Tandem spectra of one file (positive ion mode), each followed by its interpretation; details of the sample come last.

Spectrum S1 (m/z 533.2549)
471.256 / 42 C32H31N4+ (loss of CH2O3),
486.207 / 34,
487.252 / 45 C32H31N4O+ (loss of CH2O2),
489.265 / 22,
500.223 / 128 C32H28N4O2+•,
501.228 / 62,
505.262 / 68 C32H33N4O2+ (loss of CO),
515.247 / 708 C33H31N4O2+ (loss of H2O),
516.250 / 225,
517.251 / 35,
518.237 / 29,
533.256 / 1000 precursor
Annotation: C33H33N4O3+; most likely C33H32N4O3 as [M+H]+. No structure assigned. Likely class: Tetrapyrroles and derivatives. Estimated probability 0.77. Observed at 16.7 min.

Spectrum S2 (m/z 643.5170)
69.070 / 42 C5H9+,
79.055 / 70 C6H7+,
81.070 / 108 C6H9+,
83.086 / 65 C6H11+,
91.055 / 56 C7H7+,
93.070 / 69 C7H9+,
94.066 / 52 C6H8N+,
95.086 / 131 C7H11+,
96.081 / 30,
97.101 / 75 C7H13+,
104.107 / 37,
105.070 / 47 C8H9+,
109.102 / 72 C8H13+,
111.117 / 39,
119.086 / 64 C9H11+,
123.118 / 41 C9H15+,
126.032 / 56 C2H9NO3P+,
133.102 / 70 C10H13+,
245.226 / 46 C18H29+,
256.266 / 54,
262.254 / 815 C18H32N+,
263.258 / 150,
280.265 / 278,
281.269 / 48,
334.312 / 57 C22H40NO+,
500.484 / 297 C34H62NO+,
501.489 / 111,
518.495 / 1000 C34H64NO2+,
519.498 / 354,
520.505 / 63,
625.506 / 200 C36H70N2O4P+ (loss of H2O),
626.511 / 80,
643.517 / 227 precursor
Annotation: Tentatively CCCCCCCCCC=CCCC=CC(O)C(COP(=O)(O)CCN)NC(=O)CCCCCCCCCCCCCCC or a related isomer (C36H71N2O5P, [M+H]+). Estimated probability 0.64. Observed at 16.6 min.
Structure candidates for C36H71N2O5P [M+H]+, most likely first: CCCCCCCCCC=CCCC=CC(O)C(COP(=O)(O)CCN)NC(=O)CCCCCCCCCCCCCCC (64%) | not listed (36%)

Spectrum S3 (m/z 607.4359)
79.055 / 81 C6H7+,
81.070 / 91 C6H9+,
91.055 / 100 C7H7+,
93.070 / 115 C7H9+,
95.086 / 141 C7H11+,
105.070 / 134 C8H9+,
107.086 / 73 C8H11+,
109.101 / 93 C8H13+,
119.086 / 163 C9H11+,
121.102 / 69,
131.086 / 129 C10H11+,
133.101 / 140 C10H13+,
135.117 / 75 C10H15+,
143.086 / 68 C11H11+,
145.102 / 135 C11H13+,
147.117 / 130 C11H15+,
149.133 / 62 C11H17+,
157.103 / 64,
159.118 / 146 C12H15+,
161.133 / 149 C12H17+,
163.149 / 68 C12H19+,
171.117 / 91 C13H15+,
173.134 / 141,
175.149 / 101 C13H19+,
184.075 / 111,
187.148 / 63 C14H19+,
213.165 / 60 C16H21+,
229.195 / 65 C17H25+,
241.195 / 78 C18H25+,
257.191 / 143 C18H25O+,
259.207 / 97 C18H27O+,
331.228 / 141 C21H31O3+,
333.243 / 428 C21H33O3+,
334.247 / 104,
335.259 / 70 C21H35O3+,
607.435 / 1000 precursor
Annotation: Tentative composition C39H59O5+. Observed at 16.8 min.

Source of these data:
Organism: Orbicella faveolata
Instrument: impact II
Preparation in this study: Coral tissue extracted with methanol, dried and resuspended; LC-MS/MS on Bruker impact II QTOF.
Sample: time: Winter; setting: ECA; health: healthy (SCTLD absent); material: coral tissue extract
Project: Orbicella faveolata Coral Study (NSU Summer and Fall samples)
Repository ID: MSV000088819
